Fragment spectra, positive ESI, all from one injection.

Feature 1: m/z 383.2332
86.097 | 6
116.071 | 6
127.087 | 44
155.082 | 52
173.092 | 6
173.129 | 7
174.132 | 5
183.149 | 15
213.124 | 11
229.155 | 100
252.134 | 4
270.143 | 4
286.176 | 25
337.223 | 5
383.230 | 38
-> Candidate ion formulas, none certain: C23H31N2O3+ 0.62. The first would be C23H30N2O3 as [M+H]+. Under C23H31N2O3+: assigned ions: 229.155 C11H21N2O3+, 213.124 C10H17N2O3+, 183.149 C10H19N2O+, 173.129 C8H17N2O2+, 173.092 C7H13N2O3+, 155.082 C7H11N2O2+, 127.087 C6H11N2O+, 116.071 C5H10NO2+, 86.097 C5H12N+. Retention 111 s.

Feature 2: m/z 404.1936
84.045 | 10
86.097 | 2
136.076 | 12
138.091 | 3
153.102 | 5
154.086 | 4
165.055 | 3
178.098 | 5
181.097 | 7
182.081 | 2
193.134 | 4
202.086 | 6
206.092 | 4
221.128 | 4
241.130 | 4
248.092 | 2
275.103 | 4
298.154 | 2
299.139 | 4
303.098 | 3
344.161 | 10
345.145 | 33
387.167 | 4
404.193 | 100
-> Likely formula C19H25N5O5 ([M+H]+, ion C19H26N5O5+). A better scan would help confirm this. Retention 111 s.
Peak formulas, by exact mass: m/z 84.045 C4H6NO+ | m/z 86.097 C5H12N+ | m/z 136.076 C8H10NO+ | m/z 138.091 C8H12NO+ | m/z 153.102 C8H13N2O+ | m/z 154.086 C8H12NO2+ | m/z 165.055 C9H9O3+ | m/z 178.098 C9H12N3O+ | m/z 181.097 C9H13N2O2+ | m/z 182.081 C9H12NO3+ | m/z 193.134 C11H17N2O+ | m/z 202.086 C12H12NO2+ | m/z 206.092 C10H12N3O2+ | m/z 221.128 C12H17N2O2+ | m/z 241.130 C10H17N4O3+ | m/z 248.092 C13H14NO4+ | m/z 275.103 C14H15N2O4+ | m/z 298.154 C17H20N3O2+ | m/z 299.139 C17H19N2O3+ | m/z 303.098 C15H15N2O5+ | m/z 344.161 C18H22N3O4+ | m/z 345.145 C18H21N2O5+ | m/z 387.167 C19H23N4O5+ | m/z 404.193 C19H26N5O5+ precursor

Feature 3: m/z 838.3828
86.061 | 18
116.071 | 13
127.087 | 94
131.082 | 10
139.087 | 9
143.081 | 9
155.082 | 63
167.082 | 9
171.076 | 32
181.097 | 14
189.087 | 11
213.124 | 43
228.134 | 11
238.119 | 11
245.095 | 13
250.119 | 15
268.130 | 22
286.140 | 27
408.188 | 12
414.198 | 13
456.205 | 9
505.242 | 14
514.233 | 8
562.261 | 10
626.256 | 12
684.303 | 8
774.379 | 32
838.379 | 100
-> Low-mass fragments fit 171.076 C7H11N2O3+, 167.082 C8H11N2O2+, 155.082 C7H11N2O2+, 143.081 C6H11N2O2+, 139.087 C7H11N2O+, 131.082 C5H11N2O2+, 127.087 C6H11N2O+, 116.071 C5H10NO2+, 86.061 C4H8NO+. Retention 111 s.

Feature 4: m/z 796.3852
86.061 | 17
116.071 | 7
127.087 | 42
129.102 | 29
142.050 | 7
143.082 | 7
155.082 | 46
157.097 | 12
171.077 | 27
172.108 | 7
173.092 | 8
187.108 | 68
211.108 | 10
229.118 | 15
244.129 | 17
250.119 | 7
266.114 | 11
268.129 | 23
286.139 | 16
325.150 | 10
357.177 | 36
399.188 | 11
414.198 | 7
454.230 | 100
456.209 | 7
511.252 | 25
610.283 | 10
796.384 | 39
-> Best ion formula, uncertain: C34H54N9O13+. Retention 113 s.
Peak formulas, by exact mass: m/z 86.061 C4H8NO+ | m/z 116.071 C5H10NO2+ | m/z 127.087 C6H11N2O+ | m/z 129.102 C6H13N2O+ | m/z 142.050 C6H8NO3+ | m/z 143.082 C6H11N2O2+ | m/z 155.082 C7H11N2O2+ | m/z 157.097 C7H13N2O2+ | m/z 171.077 C7H11N2O3+ | m/z 172.108 C7H14N3O2+ | m/z 173.092 C7H13N2O3+ | m/z 187.108 C8H15N2O3+ | m/z 211.108 C10H15N2O3+ | m/z 229.118 C10H17N2O4+ | m/z 244.129 C10H18N3O4+ | m/z 250.119 C12H16N3O3+ | m/z 266.114 C12H16N3O4+ | m/z 268.129 C12H18N3O4+ | m/z 286.139 C12H20N3O5+ | m/z 610.283 C26H40N7O10+ | m/z 796.384 C34H54N9O13+ precursor

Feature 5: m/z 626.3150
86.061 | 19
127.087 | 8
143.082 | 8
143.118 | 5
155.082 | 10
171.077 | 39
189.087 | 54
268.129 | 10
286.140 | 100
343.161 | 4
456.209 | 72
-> Likely formula C27H43N7O10 ([M+H]+, ion C27H44N7O10+). Retention 113 s.
Peak formulas, by exact mass: m/z 86.061 C4H8NO+ | m/z 127.087 C6H11N2O+ | m/z 143.082 C6H11N2O2+ | m/z 143.118 C7H15N2O+ | m/z 155.082 C7H11N2O2+ | m/z 171.077 C7H11N2O3+ | m/z 189.087 C7H13N2O4+ | m/z 268.129 C12H18N3O4+ | m/z 286.140 C12H20N3O5+ | m/z 456.209 C19H30N5O8+

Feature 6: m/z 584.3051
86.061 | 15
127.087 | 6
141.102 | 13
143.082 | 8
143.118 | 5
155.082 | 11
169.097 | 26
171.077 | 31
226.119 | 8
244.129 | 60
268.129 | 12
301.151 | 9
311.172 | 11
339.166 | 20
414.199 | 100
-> Best ion formula, uncertain: C25H42N7O9+. Retention 114 s.
Peak formulas, by exact mass: m/z 86.061 C4H8NO+ | m/z 127.087 C6H11N2O+ | m/z 141.102 C7H13N2O+ | m/z 143.082 C6H11N2O2+ | m/z 143.118 C7H15N2O+ | m/z 155.082 C7H11N2O2+ | m/z 169.097 C8H13N2O2+ | m/z 171.077 C7H11N2O3+ | m/z 226.119 C10H16N3O3+ | m/z 244.129 C10H18N3O4+ | m/z 268.129 C12H18N3O4+ | m/z 414.199 C17H28N5O7+

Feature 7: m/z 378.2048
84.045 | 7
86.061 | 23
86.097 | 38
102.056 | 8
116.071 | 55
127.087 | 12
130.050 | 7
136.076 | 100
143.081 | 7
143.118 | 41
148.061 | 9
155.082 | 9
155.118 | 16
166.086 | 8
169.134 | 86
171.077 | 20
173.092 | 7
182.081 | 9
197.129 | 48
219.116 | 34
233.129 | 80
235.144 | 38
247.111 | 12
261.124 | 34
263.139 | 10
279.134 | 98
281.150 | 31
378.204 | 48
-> Low-mass fragments fit 173.092 C7H13N2O3+, 171.077 C7H11N2O3+, 169.134 C9H17N2O+, 155.118 C8H15N2O+, 155.082 C7H11N2O2+, 148.061 C5H10NO4+, 143.118 C7H15N2O+, 143.081 C6H11N2O2+, 136.076 C8H10NO+, 130.050 C5H8NO3+, 127.087 C6H11N2O+, 116.071 C5H10NO2+, 102.056 C4H8NO2+, 86.097 C5H12N+, 86.061 C4H8NO+, 84.045 C4H6NO+. Retention 115 s.

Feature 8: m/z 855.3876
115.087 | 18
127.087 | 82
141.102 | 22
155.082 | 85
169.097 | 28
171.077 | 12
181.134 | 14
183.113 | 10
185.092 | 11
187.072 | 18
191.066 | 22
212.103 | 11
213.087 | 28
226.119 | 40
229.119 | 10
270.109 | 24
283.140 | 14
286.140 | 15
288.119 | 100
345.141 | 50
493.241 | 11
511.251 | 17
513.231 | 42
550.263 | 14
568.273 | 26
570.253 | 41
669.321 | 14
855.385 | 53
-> Low-mass fragments fit 171.077 C7H11N2O3+, 169.097 C8H13N2O2+, 155.082 C7H11N2O2+, 141.102 C7H13N2O+, 127.087 C6H11N2O+, 115.087 C5H11N2O+. Retention 115 s.

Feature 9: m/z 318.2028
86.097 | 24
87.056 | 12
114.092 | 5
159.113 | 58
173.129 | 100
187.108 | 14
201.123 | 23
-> [M+H]+ of C14H27N3O5; a weak lead is Ser-Val-Leu, CC(C)CC(NC(=O)C(NC(=O)C(N)CO)C(C)C)C(=O)O or something close to it. Likely class: Carboxylic acids and derivatives. Retention 115 s.
Peak formulas, by exact mass: m/z 86.097 C5H12N+ | m/z 87.056 C3H7N2O+ | m/z 114.092 C6H12NO+ | m/z 159.113 C7H15N2O2+ | m/z 173.129 C8H17N2O2+ | m/z 187.108 C8H15N2O3+ | m/z 201.123 C9H17N2O3+
Structure candidates for C14H27N3O5 [M+H]+, most likely first: Ser-Val-Ile, CCC(C)C(NC(=O)C(NC(=O)C(N)CO)C(C)C)C(=O)O (0.20) | Ser-Val-Leu, CC(C)CC(NC(=O)C(NC(=O)C(N)CO)C(C)C)C(=O)O (0.15) | Ser-Leu-Val, CC(C)CC(NC(=O)C(N)CO)C(=O)NC(C(=O)O)C(C)C (0.07) | not listed (0.58)

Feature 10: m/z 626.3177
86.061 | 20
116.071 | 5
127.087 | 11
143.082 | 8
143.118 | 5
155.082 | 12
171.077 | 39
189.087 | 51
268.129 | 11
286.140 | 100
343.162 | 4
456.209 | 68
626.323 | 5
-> Likely formula C27H43N7O10 ([M+H]+, ion C27H44N7O10+). Retention 115 s.
Peak formulas, by exact mass: m/z 86.061 C4H8NO+ | m/z 116.071 C5H10NO2+ | m/z 127.087 C6H11N2O+ | m/z 143.082 C6H11N2O2+ | m/z 143.118 C7H15N2O+ | m/z 155.082 C7H11N2O2+ | m/z 171.077 C7H11N2O3+ | m/z 189.087 C7H13N2O4+ | m/z 268.129 C12H18N3O4+ | m/z 286.140 C12H20N3O5+ | m/z 343.162 C14H23N4O6+ | m/z 456.209 C19H30N5O8+

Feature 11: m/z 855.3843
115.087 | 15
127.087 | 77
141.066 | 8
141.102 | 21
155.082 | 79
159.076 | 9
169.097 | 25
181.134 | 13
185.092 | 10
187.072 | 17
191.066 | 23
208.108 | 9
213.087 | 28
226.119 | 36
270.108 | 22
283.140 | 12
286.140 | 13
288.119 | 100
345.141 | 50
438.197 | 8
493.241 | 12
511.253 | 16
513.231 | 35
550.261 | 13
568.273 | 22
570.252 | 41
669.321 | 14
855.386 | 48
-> Low-mass fragments fit 169.097 C8H13N2O2+, 159.076 C6H11N2O3+, 155.082 C7H11N2O2+, 141.102 C7H13N2O+, 141.066 C6H9N2O2+, 127.087 C6H11N2O+, 115.087 C5H11N2O+. Retention 116 s.

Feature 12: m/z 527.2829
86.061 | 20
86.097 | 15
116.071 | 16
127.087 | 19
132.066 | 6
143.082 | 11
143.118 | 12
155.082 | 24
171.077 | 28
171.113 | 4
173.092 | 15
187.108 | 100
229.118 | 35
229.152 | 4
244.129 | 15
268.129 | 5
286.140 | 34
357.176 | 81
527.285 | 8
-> Likely formula C23H38N6O8 ([M+H]+, ion C23H39N6O8+). A better scan would help confirm this. Retention 116 s.
Peak formulas, by exact mass: m/z 86.061 C4H8NO+ | m/z 86.097 C5H12N+ | m/z 116.071 C5H10NO2+ | m/z 127.087 C6H11N2O+ | m/z 132.066 C5H10NO3+ | m/z 143.082 C6H11N2O2+ | m/z 143.118 C7H15N2O+ | m/z 155.082 C7H11N2O2+ | m/z 171.077 C7H11N2O3+ | m/z 171.113 C8H15N2O2+ | m/z 173.092 C7H13N2O3+ | m/z 187.108 C8H15N2O3+ | m/z 229.118 C10H17N2O4+ | m/z 244.129 C10H18N3O4+ | m/z 268.129 C12H18N3O4+ | m/z 286.140 C12H20N3O5+ | m/z 357.176 C15H25N4O6+ | m/z 527.285 C23H39N6O8+ precursor
Structure candidates for C23H38N6O8 [M+H]+, most likely first: CC(C)CC(NC(=O)CN)C(=O)N1CC(O)CC1C(=O)NCC(=O)N1CCCC1C(=O)NC(C)C(=O)O (in silico) (0.07) | CCC(C)C(NC(=O)CN)C(=O)N1CC(O)CC1C(=O)NCC(=O)N1CCCC1C(=O)NC(C)C(=O)O (in silico) (0.04) | not listed (0.89)

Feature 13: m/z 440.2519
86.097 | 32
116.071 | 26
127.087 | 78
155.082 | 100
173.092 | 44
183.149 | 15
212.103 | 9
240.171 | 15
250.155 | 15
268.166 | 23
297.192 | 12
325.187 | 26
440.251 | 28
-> [M+H]+ of C20H33N5O6; a weak lead is CC(C)CC(NC(=O)C1CCCN1C(=O)CN)C(=O)NCC(=O)N1CCCC1C(=O)O or something close to it. Likely class: Polypeptides. Retention 118 s.
Peak formulas, by exact mass: m/z 86.097 C5H12N+ | m/z 116.071 C5H10NO2+ | m/z 127.087 C6H11N2O+ | m/z 155.082 C7H11N2O2+ | m/z 173.092 C7H13N2O3+ | m/z 183.149 C10H19N2O+ | m/z 212.103 C9H14N3O3+ | m/z 240.171 C12H22N3O2+ | m/z 250.155 C13H20N3O2+ | m/z 268.166 C13H22N3O3+ | m/z 297.192 C14H25N4O3+ | m/z 325.187 C15H25N4O4+ | m/z 440.251 C20H34N5O6+ precursor
Structure candidates for C20H33N5O6 [M+H]+, most likely first: CC(C)CC(NC(=O)C1CCCN1C(=O)CN)C(=O)NCC(=O)N1CCCC1C(=O)O (0.56) | CCC(C)C(NC(=O)C1CCCN1C(=O)CN)C(=O)NCC(=O)N1CCCC1C(=O)O (0.14) | not listed (0.30)

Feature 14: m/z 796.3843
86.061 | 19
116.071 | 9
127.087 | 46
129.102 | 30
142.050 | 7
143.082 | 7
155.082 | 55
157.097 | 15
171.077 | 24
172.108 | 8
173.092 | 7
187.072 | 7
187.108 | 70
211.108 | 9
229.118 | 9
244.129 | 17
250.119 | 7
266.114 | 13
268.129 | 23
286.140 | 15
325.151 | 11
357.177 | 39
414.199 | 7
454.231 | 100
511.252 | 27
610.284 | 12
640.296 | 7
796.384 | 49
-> Best ion formula, uncertain: C34H54N9O13+. Retention 118 s.
Peak formulas, by exact mass: m/z 86.061 C4H8NO+ | m/z 116.071 C5H10NO2+ | m/z 127.087 C6H11N2O+ | m/z 129.102 C6H13N2O+ | m/z 142.050 C6H8NO3+ | m/z 143.082 C6H11N2O2+ | m/z 155.082 C7H11N2O2+ | m/z 157.097 C7H13N2O2+ | m/z 171.077 C7H11N2O3+ | m/z 172.108 C7H14N3O2+ | m/z 173.092 C7H13N2O3+ | m/z 187.108 C8H15N2O3+ | m/z 211.108 C10H15N2O3+ | m/z 229.118 C10H17N2O4+ | m/z 244.129 C10H18N3O4+ | m/z 250.119 C12H16N3O3+ | m/z 266.114 C12H16N3O4+ | m/z 268.129 C12H18N3O4+ | m/z 286.140 C12H20N3O5+ | m/z 610.284 C26H40N7O10+ | m/z 796.384 C34H54N9O13+ precursor

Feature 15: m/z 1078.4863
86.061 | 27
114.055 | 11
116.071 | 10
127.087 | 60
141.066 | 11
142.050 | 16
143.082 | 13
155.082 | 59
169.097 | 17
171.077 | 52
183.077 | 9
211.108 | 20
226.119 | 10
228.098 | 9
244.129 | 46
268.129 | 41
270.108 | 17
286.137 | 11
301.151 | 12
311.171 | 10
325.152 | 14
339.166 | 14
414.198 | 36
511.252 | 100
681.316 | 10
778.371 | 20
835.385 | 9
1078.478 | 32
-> Low-mass fragments fit 171.077 C7H11N2O3+, 169.097 C8H13N2O2+, 155.082 C7H11N2O2+, 143.082 C6H11N2O2+, 142.050 C6H8NO3+, 141.066 C6H9N2O2+, 127.087 C6H11N2O+, 116.071 C5H10NO2+, 114.055 C5H8NO2+, 86.061 C4H8NO+. Retention 119 s.

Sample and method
Organism or sample type: Alteromonas
MS platform: Q Exactive
Extract: PPL SPE, not acidified
Medium: iron-free medium
Genotype: wild type
Data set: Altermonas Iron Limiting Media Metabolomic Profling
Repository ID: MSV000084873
